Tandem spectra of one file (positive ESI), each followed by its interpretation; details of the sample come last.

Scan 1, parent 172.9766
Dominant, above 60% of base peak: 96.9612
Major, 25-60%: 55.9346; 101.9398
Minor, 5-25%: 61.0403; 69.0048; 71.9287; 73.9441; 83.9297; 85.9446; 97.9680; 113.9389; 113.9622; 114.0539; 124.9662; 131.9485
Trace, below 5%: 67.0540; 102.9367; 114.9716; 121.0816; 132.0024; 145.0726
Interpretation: Reads as inorganic or metal-containing ion. RT = 3.5 min

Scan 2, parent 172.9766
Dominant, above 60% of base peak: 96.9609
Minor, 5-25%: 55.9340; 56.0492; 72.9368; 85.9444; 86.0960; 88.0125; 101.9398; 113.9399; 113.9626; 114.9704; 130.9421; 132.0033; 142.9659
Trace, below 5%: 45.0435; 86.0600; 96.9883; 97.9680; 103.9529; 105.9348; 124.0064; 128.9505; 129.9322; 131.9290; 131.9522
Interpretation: Reads as inorganic or metal-containing ion. RT = 4.1 min

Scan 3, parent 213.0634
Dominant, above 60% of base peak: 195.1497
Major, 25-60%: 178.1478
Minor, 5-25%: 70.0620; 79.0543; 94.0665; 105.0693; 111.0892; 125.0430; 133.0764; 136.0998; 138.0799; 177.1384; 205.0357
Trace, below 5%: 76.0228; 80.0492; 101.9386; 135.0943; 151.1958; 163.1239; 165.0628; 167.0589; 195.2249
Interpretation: Ion formula C10H10N2NaO2+; adduct and structure open. Another ion of the same compound would help confirm this. Much of the strong signal is not assigned to this ion. RT = 3.9 min

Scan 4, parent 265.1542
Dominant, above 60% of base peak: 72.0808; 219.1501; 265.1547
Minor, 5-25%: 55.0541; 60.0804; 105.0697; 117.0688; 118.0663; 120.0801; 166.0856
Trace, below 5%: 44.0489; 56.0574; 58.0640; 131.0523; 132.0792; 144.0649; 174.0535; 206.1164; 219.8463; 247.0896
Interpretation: Tentative composition C14H21N2O3+. Likely class: Carboxylic acids and derivatives. RT = 3.4 min.
Ranked candidates for C14H21N2O3 [M]+: C[N+](C)(C)CC(=O)NC(Cc1ccccc1)C(=O)O (in silico) (22%) | none of these (78%)
Fragment ions: 55.0541: C4H7+ | 60.0804: C3H10N+ | 72.0808: C4H10N+ | 105.0697: C8H9+ | 117.0688: C9H9+ | 120.0801: C8H10N+ | 166.0856: C9H12NO2+ | 206.1164: C12H16NO2+ | 265.1547: C14H21N2O3+ (precursor)

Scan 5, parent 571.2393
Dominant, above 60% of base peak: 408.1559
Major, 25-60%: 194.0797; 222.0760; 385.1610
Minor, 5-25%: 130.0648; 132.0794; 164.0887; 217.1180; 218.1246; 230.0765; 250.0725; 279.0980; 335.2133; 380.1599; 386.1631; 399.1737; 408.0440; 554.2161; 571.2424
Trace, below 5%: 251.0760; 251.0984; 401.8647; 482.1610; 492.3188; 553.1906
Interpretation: [M+H]+ of C28H34N4O9; a weak lead is TMC-2A, COc1c(O)cc2c(c1O)CN(C(=O)C(N)Cc1c[nH]c3ccccc13)C(C(=O)NC(CC(CO)CO)C(=O)O)C2 or something close to it. Likely class: Carboxylic acids and derivatives. RT = 4.1 min.
Ranked candidates for C28H34N4O9 [M+H]+: TMC-2A, COc1c(O)cc2c(c1O)CN(C(=O)C(N)Cc1c[nH]c3ccccc13)C(C(=O)NC(CC(CO)CO)C(=O)O)C2 (62%) | none of these (38%)
Fragment ions: 130.0648: C9H8N+ | 194.0797: C10H12NO3+ | 217.1180: C9H17N2O4+ | 222.0760: C11H12NO4+ | 230.0765: C8H12N3O5+ | 250.0725: C15H10N2O2+• | 279.0980: C13H15N2O5+ | 380.1599: C21H22N3O4+ | 399.1737: C18H27N2O8+ | 571.2424: C28H35N4O9+ (precursor)

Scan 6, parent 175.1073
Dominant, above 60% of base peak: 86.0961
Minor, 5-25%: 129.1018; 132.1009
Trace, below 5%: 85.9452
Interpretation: [M+H]+ of C7H14N2O3; a weak lead is 2-(carbamoylamino)-3-methylpentanoic acid, CCC(C)C(NC(N)=O)C(=O)O or something close to it. Likely class: Carboxylic acids and derivatives. RT = 3.6 min.
Ranked candidates for C7H14N2O3 [M+H]+: 2-(carbamoylamino)-3-methylpentanoic acid, CCC(C)C(NC(N)=O)C(=O)O (40%) | CC(C)CC(NC(N)=O)C(=O)O (4%) | none of these (56%)
Fragment ions: 86.0961: C5H12N+ | 129.1018: C6H13N2O+ | 132.1009: C6H14NO2+

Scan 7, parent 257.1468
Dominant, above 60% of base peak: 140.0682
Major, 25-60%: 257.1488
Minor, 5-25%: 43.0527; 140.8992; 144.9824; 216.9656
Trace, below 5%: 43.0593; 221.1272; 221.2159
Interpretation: Tentative composition C10H22N2NaO4+. Likely class: Carboxylic acids and derivatives. RT = 4.2 min.
Fragment ions: 140.0682: C5H11NNaO2+ | 257.1488: C10H22N2NaO4+ (precursor)

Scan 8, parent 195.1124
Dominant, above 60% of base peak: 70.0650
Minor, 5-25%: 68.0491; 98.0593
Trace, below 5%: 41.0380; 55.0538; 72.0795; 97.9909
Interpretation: [M+H]+ of C10H14N2O2; probably O=C1C2CCCN2C(=O)C2CCCN12 or a near isomer. RT = 3.0 min.
Ranked candidates for C10H14N2O2 [M+H]+: O=C1C2CCCN2C(=O)C2CCCN12 (72%) | C=CCC1NC(=O)C2CCCN2C1=O (5%) | none of these (23%)
Fragment ions: 41.0380: C3H5+ | 68.0491: C4H6N+ | 70.0650: C4H8N+ | 98.0593: C5H8NO+

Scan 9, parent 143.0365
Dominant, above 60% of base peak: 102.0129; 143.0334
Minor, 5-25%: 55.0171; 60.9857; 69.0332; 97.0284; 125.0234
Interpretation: No confident match or formula. RT = 3.0 min

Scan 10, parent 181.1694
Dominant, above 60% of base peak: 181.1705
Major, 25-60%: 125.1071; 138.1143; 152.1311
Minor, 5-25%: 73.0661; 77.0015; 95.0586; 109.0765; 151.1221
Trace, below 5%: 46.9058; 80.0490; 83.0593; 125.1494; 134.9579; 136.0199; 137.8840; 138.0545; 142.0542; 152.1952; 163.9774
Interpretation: Ion C11H21N2+, likely [M+H]+ of C11H20N2; structure open. RT = 4.6 min.
Ranked candidates for C11H20N2 [M+H]+: 2,5-di(butan-2-yl)-1H-imidazole, CCC(C)c1cnc(C(C)CC)[nH]1 (11%) | none of these (89%)
Fragment ions: 83.0593: C4H7N2+ | 109.0765: C6H9N2+ | 125.1071: C7H13N2+ | 151.1221: C9H15N2+ | 181.1705: C11H21N2+ (precursor)

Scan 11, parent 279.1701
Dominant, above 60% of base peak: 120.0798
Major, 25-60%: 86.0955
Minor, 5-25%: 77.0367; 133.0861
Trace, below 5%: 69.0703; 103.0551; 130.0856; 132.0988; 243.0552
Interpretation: [M+H]+ of C15H22N2O3; a weak lead is H-Phe-Leu-OH, CC(C)CC(NC(=O)C(N)Cc1ccccc1)C(=O)O or something close to it. Likely class: Carboxylic acids and derivatives. RT = 4.1 min.
Fragment ions: 86.0955: C5H12N+ | 120.0798: C8H10N+ | 130.0856: C6H12NO2+

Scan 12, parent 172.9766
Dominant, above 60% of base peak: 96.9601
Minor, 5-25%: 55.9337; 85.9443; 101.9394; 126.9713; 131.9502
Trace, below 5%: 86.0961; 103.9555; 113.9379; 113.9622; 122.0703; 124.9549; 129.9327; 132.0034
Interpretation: Reads as inorganic or metal-containing ion. RT = 3.0 min

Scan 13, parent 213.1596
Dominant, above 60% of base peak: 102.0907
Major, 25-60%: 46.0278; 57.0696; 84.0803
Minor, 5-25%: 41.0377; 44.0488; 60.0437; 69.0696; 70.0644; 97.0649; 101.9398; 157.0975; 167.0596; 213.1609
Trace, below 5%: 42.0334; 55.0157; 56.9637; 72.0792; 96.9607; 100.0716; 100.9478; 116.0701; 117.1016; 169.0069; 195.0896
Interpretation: Ion C11H21N2O2+, likely [M+H]+ of C11H20N2O2; structure open. RT = 4.4 min.
Fragment ions: 41.0377: C3H5+ | 42.0334: C2H4N+ | 44.0488: C2H6N+ | 46.0278: CH4NO+ | 57.0696: C4H9+ | 60.0437: C2H6NO+ | 69.0696: C5H9+ | 70.0644: C4H8N+ | 84.0803: C5H10N+ | 97.0649: C6H9O+ | 102.0907: C5H12NO+ | 157.0975: C7H13N2O2+ | 213.1609: C11H21N2O2+ (precursor)

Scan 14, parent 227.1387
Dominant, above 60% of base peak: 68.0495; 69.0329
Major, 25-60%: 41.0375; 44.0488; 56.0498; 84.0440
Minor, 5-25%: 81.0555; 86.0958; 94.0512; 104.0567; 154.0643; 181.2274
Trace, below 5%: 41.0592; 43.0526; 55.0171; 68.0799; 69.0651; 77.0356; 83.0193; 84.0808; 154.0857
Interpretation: Ion C11H19N2O3+, likely [M+H]+ of C11H18N2O3; structure open. Likely class: Carboxylic acids and derivatives. RT = 3.9 min.
Fragment ions: 41.0375: C3H5+ | 44.0488: C2H6N+ | 56.0498: C3H6N+ | 68.0495: C4H6N+ | 69.0329: C4H5O+ | 84.0440: C4H6NO+ | 86.0958: C5H12N+

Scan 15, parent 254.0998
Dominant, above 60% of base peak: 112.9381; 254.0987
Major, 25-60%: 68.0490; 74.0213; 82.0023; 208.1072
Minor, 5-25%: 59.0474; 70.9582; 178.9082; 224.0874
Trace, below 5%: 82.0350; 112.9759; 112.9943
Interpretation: Ion formula C10H17NNaO5+; adduct and structure open. Another ion of the same compound would help confirm this. RT = 3.1 min

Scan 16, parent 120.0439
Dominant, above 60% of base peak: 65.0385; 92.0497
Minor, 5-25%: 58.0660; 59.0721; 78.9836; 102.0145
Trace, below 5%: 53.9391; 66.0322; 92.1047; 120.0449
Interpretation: Ion formula C7H6NO+; adduct and structure open. A better scan would help confirm this. RT = 4.6 min.
Ranked candidates: 2-Aminobenzoic acid, Nc1ccccc1C(=O)O as [M+H-H2O]+ (14%) | 2-Hydroxybenzonitrile, N#Cc1ccccc1O as [M+H]+ (3%) | none of these (83%)
Fragment ions: 65.0385: C5H5+ | 92.0497: C6H6N+ | 120.0449: C7H6NO+ (precursor)

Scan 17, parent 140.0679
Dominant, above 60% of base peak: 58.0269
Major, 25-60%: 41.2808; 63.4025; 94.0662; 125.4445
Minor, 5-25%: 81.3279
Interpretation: Tentative composition C5H11NNaO2+. A better scan would help confirm this. RT = 4.9 min

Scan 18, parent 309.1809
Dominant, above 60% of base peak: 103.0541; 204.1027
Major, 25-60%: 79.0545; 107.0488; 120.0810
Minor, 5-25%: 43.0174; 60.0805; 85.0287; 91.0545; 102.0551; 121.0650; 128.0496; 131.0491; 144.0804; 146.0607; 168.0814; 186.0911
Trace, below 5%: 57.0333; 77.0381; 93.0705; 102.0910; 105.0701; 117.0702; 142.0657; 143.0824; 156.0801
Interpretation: Tentative composition C16H25N2O4+. RT = 3.3 min.
Ranked candidates for C16H25N2O4 [M]+: C[N+](C)(C)CC(O)CC(=O)NC(Cc1ccccc1)C(=O)O (in silico) (22%) | none of these (78%)
Fragment ions: 43.0174: C2H3O+ | 57.0333: C3H5O+ | 60.0805: C3H10N+ | 79.0545: C6H7+ | 85.0287: C4H5O2+ | 91.0545: C7H7+ | 93.0705: C7H9+ | 102.0551: C4H8NO2+ | 102.0910: C5H12NO+ | 103.0541: C8H7+ | 107.0488: C7H7O+ | 120.0810: C8H10N+ | 121.0650: C8H9O+ | 128.0496: C9H6N+ | 131.0491: C9H7O+ | 144.0804: C10H10N+ | 146.0607: C9H8NO+ | 168.0814: C12H10N+ | 204.1027: C12H14NO2+

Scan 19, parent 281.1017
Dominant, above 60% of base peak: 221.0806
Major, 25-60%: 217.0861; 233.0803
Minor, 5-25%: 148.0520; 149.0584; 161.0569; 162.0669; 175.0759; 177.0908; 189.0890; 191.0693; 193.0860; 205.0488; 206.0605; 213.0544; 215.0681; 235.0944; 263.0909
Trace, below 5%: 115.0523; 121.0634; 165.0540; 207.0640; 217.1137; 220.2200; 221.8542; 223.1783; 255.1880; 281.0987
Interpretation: [M+H]+ of C14H16O6; a weak lead is 3-(2,3-dihydroxypropyl)-6,8-dimethoxyisocoumarin, COc1cc(OC)c2c(=O)oc(CC(O)CO)cc2c1 or something close to it. RT = 4.7 min.
Ranked candidates for C14H16O6 [M+H]+: 3-(2,3-dihydroxypropyl)-6,8-dimethoxyisocoumarin, COc1cc(OC)c2c(=O)oc(CC(O)CO)cc2c1 (37%) | none of these (63%)
Fragment ions: 148.0520: C9H8O2+• | 149.0584: C9H9O2+ | 162.0669: C10H10O2+• | 165.0540: C9H9O3+ | 175.0759: C11H11O2+ | 177.0908: C11H13O2+ | 191.0693: C11H11O3+ | 193.0860: C11H13O3+ | 205.0488: C11H9O4+ | 207.0640: C11H11O4+ | 213.0544: C13H9O3+ | 217.0861: C13H13O3+ | 221.0806: C12H13O4+ | 233.0803: C13H13O4+ | 235.0944: C13H15O4+ | 263.0909: C14H15O5+ | 281.0987: C14H17O6+ (precursor)

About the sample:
Sample origin: Aspergillus section Flavi
Acquired on: Agilent Quadrupole Time-of-Flight LC/MS
Time: 7 days
Extract: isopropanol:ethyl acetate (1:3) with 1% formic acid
Medium: Czapek yeast agar (CYA)
Material: agar culture plugs
Data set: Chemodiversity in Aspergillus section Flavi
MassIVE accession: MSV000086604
